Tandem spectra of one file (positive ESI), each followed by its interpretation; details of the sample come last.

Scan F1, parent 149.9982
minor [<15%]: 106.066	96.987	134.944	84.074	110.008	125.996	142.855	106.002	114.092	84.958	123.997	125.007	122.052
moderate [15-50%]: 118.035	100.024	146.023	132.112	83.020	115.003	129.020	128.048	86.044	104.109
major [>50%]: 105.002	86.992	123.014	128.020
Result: No annotation. tR 0.3 min.

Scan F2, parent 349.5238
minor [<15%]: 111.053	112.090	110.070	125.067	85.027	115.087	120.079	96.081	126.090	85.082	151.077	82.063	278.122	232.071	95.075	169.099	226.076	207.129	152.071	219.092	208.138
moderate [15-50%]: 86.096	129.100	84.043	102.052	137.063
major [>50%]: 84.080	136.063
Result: Small ions: 115.087 C5H11N2O+, 96.081 C6H10N+, 86.096 C5H12N+, 84.080 C5H10N+. Commonly read as 86.096 (leucine or isoleucine immonium), 84.080 (lysine or pipecolate immonium), though other structures fit. tR 2.3 min.

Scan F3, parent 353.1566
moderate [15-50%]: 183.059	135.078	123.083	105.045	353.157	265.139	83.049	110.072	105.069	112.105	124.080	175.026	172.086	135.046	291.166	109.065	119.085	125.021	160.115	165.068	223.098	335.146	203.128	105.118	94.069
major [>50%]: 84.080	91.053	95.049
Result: Ranked ion formulas (unconfirmed): C13H25N2O9+ (score 0.24, explains 78%). Precursor loses H2O to 335.146. Small ions: 119.085 C9H11+, 109.065 C7H9O+, 105.069 C8H9+, 84.080 C5H10N+. Commonly read as 84.080 (lysine or pipecolate immonium), though other structures fit. tR 2.4 min.

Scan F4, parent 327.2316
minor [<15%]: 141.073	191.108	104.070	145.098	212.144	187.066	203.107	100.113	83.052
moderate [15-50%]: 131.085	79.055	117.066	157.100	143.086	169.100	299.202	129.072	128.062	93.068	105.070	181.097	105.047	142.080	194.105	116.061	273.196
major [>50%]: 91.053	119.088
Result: Tentative composition C22H31O2+. tR 3.9 min.

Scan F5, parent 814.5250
minor [<15%]: 124.999	185.076	104.107
moderate [15-50%]: 86.096 [C5H12N+]
major [>50%]: 184.073
Result: Tentative composition C43H77NO11P+. Likely class: Glycerophospholipids. tR 4.2 min.

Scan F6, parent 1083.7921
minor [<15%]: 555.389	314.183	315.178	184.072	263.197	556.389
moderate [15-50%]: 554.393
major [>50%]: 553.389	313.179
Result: The ion is C60H116NaO10S2+. Another ion of the same compound would help confirm this. Some main peaks are unassigned, so the spectrum may be mixed. tR 5.6 min.

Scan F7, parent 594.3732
minor [<15%]: 594.381	87.101	185.078	104.105	163.011	108.956
moderate [15-50%]: 124.999	86.095 [C5H12N+]
major [>50%]: 184.073
Result: Probably PC 21:1;O, C29H57NO9P, as [M]+. tR 8.8 min.

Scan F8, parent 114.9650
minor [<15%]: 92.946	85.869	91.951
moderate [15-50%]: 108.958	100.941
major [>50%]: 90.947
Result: Likely inorganic or metal-containing ion. tR 9.5 min.

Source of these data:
Organism or sample type: Mus musculus
MS platform: maXis
Material: heart tissue
Health: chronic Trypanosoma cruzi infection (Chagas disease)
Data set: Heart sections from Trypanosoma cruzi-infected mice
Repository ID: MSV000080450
